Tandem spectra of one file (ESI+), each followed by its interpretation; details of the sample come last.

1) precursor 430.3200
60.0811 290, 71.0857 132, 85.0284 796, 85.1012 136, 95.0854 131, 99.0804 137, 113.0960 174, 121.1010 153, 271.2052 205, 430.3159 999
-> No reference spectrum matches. No confident formula. Small ions: 121.1010 C9H13+, 113.0960 C7H13O+, 99.0804 C6H11O+, 95.0854 C7H11+, 85.1012 C6H13+, 85.0284 C4H5O2+, 71.0857 C5H11+, 60.0811 C3H10N+. RT = 4.2 min

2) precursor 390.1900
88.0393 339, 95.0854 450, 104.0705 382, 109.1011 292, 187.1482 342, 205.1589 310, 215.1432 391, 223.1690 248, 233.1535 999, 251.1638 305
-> Tentative composition C21H28NO6+. Estimated probability 0.57. RT = 3.7 min.
Peaks: 88.0393 = C3H6NO2+; 95.0854 = C7H11+; 104.0705 = C4H10NO2+; 109.1011 = C8H13+; 187.1482 = C14H19+; 205.1589 = C14H21O+ (loss of C7H7NO5); 215.1432 = C15H19O+ (loss of C6H9NO5); 223.1690 = C14H23O2+ (loss of C7H5NO4); 233.1535 = C15H21O2+ (loss of C6H7NO4); 251.1638 = C15H23O3+ (loss of C6H5NO3)

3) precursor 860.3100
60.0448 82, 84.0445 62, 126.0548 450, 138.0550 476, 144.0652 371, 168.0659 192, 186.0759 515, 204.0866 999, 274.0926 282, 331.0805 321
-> [M+H-H2O]+ of C33H55N3O24; a weak lead is CC(=O)NC1C(OCC2OC(O)C(NC(C)=O)C(OC3OC(COC4(C(=O)O)CC(O)C(NC(C)=O)C(C(O)C(O)CO)O4)C(O)C(O)C3O)C2O)OC(CO)C(O)C1O or something close to it. Class: Organooxygen compounds. Estimated probability 0.50. RT = 3.7 min.
Peaks: 60.0448 = C2H6NO+; 84.0445 = C4H6NO+; 126.0548 = C6H8NO2+; 138.0550 = C7H8NO2+; 144.0652 = C6H10NO3+; 168.0659 = C8H10NO3+; 186.0759 = C8H12NO4+; 204.0866 = C8H14NO5+; 274.0926 = C11H16NO7+; 331.0805 = C17H15O7+

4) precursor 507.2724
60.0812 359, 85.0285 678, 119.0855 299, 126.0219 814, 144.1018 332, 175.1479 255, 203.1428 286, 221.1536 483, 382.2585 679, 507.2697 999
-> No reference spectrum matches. Formula candidates: C23H43N2O8S+ (score 0.14, explains 100%). Small ions: 144.1018 C7H14NO2+, 119.0855 C9H11+, 85.0285 C4H5O2+, 60.0812 C3H10N+. RT = 3.7 min

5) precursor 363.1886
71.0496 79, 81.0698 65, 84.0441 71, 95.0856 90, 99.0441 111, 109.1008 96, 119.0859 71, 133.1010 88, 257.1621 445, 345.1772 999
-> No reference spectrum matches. Formula candidates: C17H28N2NaO5+ (score 0.21, explains 86%). Mass differences fit H2O to 345.1772. Small ions: 133.1010 C10H13+, 119.0859 C9H11+, 109.1008 C8H13+, 99.0441 C5H7O2+, 95.0856 C7H11+, 84.0441 C4H6NO+, 81.0698 C6H9+, 71.0496 C4H7O+. RT = 3.7 min

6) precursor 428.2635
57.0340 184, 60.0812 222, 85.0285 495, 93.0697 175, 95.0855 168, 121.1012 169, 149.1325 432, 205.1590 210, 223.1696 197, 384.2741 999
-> Composition C22H38NO7+; not identified further. A better scan would help confirm this. Estimated probability 0.94. RT = 3.8 min.
Peaks: 57.0340 = C3H5O+; 60.0812 = C3H10N+; 85.0285 = C4H5O2+; 93.0697 = C7H9+; 95.0855 = C7H11+; 121.1012 = C9H13+; 149.1325 = C11H17+; 205.1590 = C14H21O+; 223.1696 = C14H23O2+; 384.2741 = C21H38NO5+ (loss of CO2)

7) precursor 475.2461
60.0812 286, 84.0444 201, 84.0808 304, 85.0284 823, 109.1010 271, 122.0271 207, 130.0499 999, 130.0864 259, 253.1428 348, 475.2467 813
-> C22H39N2O7S+; most likely C22H38N2O7S as [M+H]+. No structure assigned. Estimated probability 0.78. RT = 3.6 min.
Peaks: 60.0812 = C3H10N+; 84.0444 = C4H6NO+; 84.0808 = C5H10N+; 85.0284 = C4H5O2+; 109.1010 = C8H13+; 122.0271 = C3H8NO2S+; 130.0499 = C5H8NO3+; 130.0864 = C6H12NO2+; 253.1428 = C14H21O4+; 475.2467 = C22H39N2O7S+ precursor
Possible structures for C22H38N2O7S [M+H]+ (probability): 11% CCCCCC=CC(CC(=O)OC(CC(=O)[O-])C[N+](C)(C)C)SCC(NC(C)=O)C(=O)O (in silico); 5% CCCCCC=CC(CC(=O)OC(CCC(=O)[O-])[N+](C)(C)C)SCC(NC(C)=O)C(=O)O (in silico); 84% other

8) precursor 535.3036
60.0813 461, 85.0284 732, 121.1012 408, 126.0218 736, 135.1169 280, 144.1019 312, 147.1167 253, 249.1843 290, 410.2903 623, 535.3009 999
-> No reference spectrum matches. Formula candidates: C25H47N2O8S+ (score 0.24, explains 97%). Small ions: 147.1167 C11H15+, 144.1019 C7H14NO2+, 135.1169 C10H15+, 121.1012 C9H13+, 85.0284 C4H5O2+, 60.0813 C3H10N+. RT = 4.2 min

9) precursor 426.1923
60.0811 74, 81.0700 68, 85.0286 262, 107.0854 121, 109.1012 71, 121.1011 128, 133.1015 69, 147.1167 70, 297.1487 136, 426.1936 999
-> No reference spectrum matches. Formula candidates: C24H28NO6+ (score 0.70, explains 96%). If right, neutral C24H27NO6, [M+H]+. Assuming C24H28NO6+: peaks explained: 297.1487 C19H21O3+, 147.1167 C11H15+, 133.1015 C10H13+, 121.1011 C9H13+, 109.1012 C8H13+, 107.0854 C8H11+, 85.0286 C4H5O2+, 81.0700 C6H9+, 60.0811 C3H10N+. Mass differences fit C5H7NO3 to 297.1487. RT = 4.1 min

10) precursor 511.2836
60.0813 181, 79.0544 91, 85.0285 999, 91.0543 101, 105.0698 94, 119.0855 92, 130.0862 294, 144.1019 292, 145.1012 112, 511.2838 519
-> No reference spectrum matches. Formula candidates: C26H43N2O6S+ (score 0.37, explains 100%). Small ions: 145.1012 C11H13+, 144.1019 C7H14NO2+, 130.0862 C6H12NO2+, 119.0855 C9H11+, 105.0698 C8H9+, 91.0543 C7H7+, 85.0285 C4H5O2+, 79.0544 C6H7+, 60.0813 C3H10N+. RT = 4.1 min

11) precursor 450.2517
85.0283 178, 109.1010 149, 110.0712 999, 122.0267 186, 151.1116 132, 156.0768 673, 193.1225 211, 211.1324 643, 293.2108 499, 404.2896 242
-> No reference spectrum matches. No confident formula. Small ions: 156.0768 C6H10N3O2+, 151.1116 C10H15O+, 110.0712 C5H8N3+, 109.1010 C8H13+, 85.0283 C4H5O2+. RT = 3.9 min

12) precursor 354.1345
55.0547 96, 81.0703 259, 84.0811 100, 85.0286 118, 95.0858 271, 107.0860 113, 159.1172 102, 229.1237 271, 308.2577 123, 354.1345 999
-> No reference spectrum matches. No confident formula. Small ions: 159.1172 C12H15+, 107.0860 C8H11+, 95.0858 C7H11+, 85.0286 C4H5O2+, 84.0811 C5H10N+, 81.0703 C6H9+, 55.0547 C4H7+. RT = 4.0 min

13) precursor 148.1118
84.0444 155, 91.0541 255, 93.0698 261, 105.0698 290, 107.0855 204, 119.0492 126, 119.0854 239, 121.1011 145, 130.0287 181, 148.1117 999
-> Tentative composition C10H14N+. Possibly formed in the source. Estimated probability 0.88. RT = 3.6 min.
Peaks: 91.0541 = C7H7+ (loss of C3H7N); 93.0698 = C7H9+ (loss of C3H5N); 105.0698 = C8H9+ (loss of C2H5N); 107.0855 = C8H11+ (loss of C2H3N); 119.0854 = C9H11+ (loss of CH3N); 121.1011 = C9H13+ (loss of HCN); 148.1117 = C10H14N+ precursor

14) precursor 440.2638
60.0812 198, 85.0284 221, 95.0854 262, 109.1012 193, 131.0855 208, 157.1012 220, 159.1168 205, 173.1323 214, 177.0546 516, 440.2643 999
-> Tentative composition C23H38NO7+. Estimated probability 0.53. RT = 3.9 min.
Peaks: 60.0812 = C3H10N+; 85.0284 = C4H5O2+; 95.0854 = C7H11+; 109.1012 = C8H13+; 131.0855 = C10H11+; 157.1012 = C12H13+; 159.1168 = C12H15+; 173.1323 = C13H17+; 177.0546 = C10H9O3+; 440.2643 = C23H38NO7+ precursor

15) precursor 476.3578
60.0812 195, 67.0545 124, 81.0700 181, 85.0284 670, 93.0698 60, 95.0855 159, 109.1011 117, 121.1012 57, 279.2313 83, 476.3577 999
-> A weak lead: CAR 18:0;O3, C25H49NO7, [M+H]+. Estimated probability 0.82. RT = 3.8 min.
Peaks: 60.0812 = C3H10N+; 67.0545 = C5H7+; 81.0700 = C6H9+; 85.0284 = C4H5O2+; 93.0698 = C7H9+; 95.0855 = C7H11+; 109.1011 = C8H13+; 121.1012 = C9H13+; 476.3577 = C25H50NO7+ precursor

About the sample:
Source: Mus musculus
MS platform: Q Exactive
This injection: treatment: MV; sleep: ad libitum; method: C18 reverse phase, positive mode, Q Exactive; material: stool; time: surgery; latitude and longitude as deposited: 42.06 N, 87.67 W; extract: methanol-water (1:1); strain: C57BL/6N
Project: ONR Primary - Stool
